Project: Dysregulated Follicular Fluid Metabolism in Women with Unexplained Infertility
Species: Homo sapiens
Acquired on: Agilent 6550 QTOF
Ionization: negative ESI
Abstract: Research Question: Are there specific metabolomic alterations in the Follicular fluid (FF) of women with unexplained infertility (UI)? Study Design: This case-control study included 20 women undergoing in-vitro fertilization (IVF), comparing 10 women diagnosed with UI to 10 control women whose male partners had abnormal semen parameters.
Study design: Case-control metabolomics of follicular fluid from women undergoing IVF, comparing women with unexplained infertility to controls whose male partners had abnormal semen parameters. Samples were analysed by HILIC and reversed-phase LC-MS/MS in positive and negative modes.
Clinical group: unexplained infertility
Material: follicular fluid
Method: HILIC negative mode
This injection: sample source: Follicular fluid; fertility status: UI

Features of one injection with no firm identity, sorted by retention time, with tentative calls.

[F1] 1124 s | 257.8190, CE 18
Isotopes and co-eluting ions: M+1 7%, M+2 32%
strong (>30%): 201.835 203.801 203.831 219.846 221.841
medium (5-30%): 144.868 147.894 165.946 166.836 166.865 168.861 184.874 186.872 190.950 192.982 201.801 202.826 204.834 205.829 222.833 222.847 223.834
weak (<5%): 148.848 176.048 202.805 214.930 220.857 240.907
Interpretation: Likely inorganic or metal-containing ion.

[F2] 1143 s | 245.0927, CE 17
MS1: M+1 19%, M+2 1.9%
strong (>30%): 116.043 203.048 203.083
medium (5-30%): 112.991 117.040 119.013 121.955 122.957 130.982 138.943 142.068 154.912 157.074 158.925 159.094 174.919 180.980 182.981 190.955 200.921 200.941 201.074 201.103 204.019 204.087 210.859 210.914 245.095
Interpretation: The ion is C13H13N2O3-. A better scan would help confirm this. Much of the strong signal is not assigned to this ion.

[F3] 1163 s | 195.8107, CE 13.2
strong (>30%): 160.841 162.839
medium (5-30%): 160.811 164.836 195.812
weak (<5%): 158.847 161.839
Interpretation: Likely inorganic or metal-containing ion.

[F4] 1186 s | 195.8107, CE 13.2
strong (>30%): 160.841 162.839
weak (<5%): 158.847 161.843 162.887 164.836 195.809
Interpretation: Likely inorganic or metal-containing ion.

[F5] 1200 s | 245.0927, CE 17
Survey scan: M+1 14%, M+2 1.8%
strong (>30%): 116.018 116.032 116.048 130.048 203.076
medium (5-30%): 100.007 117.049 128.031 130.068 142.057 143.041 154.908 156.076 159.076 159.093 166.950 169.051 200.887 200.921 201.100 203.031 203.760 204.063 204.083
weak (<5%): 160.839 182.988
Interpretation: The ion is C13H13N2O3-. A better scan would help confirm this. Much of the strong signal is not assigned to this ion.

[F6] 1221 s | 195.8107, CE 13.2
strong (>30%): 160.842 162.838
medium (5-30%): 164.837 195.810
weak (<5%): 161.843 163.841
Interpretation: Likely inorganic or metal-containing ion.

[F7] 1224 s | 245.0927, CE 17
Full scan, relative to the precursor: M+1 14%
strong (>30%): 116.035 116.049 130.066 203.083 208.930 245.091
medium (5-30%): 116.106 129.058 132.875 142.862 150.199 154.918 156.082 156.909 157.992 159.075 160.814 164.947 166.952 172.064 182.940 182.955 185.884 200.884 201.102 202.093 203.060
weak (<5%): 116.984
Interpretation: The ion is C13H13N2O3-. A better scan would help confirm this.

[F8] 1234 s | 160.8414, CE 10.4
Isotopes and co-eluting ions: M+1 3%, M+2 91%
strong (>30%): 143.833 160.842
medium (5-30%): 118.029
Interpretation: Likely inorganic or metal-containing ion.

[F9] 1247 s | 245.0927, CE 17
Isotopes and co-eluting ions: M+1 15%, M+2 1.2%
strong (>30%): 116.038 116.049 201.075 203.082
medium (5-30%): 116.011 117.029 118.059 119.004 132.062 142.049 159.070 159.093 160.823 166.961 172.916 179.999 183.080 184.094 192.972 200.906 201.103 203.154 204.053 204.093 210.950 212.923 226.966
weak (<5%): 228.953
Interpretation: Best ion formula, uncertain: C13H13N2O3-. A better scan would help confirm this.

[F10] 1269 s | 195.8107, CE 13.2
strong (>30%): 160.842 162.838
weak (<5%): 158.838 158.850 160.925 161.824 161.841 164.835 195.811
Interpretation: Likely inorganic or metal-containing ion.

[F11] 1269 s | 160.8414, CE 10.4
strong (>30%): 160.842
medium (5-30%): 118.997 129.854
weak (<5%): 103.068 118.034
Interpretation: Likely inorganic or metal-containing ion. A better scan would help confirm this.

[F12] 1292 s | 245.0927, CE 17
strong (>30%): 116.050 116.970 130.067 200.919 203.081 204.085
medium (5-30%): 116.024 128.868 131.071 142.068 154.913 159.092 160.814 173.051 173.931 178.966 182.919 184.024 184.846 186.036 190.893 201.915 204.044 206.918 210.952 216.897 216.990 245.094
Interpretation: Best ion formula, uncertain: C13H13N2O3-. Much of the strong signal is not assigned to this ion.

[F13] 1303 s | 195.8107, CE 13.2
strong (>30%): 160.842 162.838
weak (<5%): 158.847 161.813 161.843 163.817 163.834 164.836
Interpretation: Likely inorganic or metal-containing ion.

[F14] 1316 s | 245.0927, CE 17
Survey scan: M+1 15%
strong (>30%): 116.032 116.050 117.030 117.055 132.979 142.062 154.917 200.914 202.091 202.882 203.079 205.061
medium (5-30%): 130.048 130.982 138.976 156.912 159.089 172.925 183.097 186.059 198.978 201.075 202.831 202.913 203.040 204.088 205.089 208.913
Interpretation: The ion is C13H13N2O3-. A better scan would help confirm this. Much of the strong signal is not assigned to this ion.

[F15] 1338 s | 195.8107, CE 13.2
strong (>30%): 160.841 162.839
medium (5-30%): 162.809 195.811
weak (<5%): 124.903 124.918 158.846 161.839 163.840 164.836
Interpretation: Likely inorganic or metal-containing ion.

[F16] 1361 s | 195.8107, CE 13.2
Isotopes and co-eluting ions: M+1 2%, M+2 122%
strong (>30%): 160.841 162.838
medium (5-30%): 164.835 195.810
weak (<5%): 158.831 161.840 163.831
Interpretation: Likely inorganic or metal-containing ion.
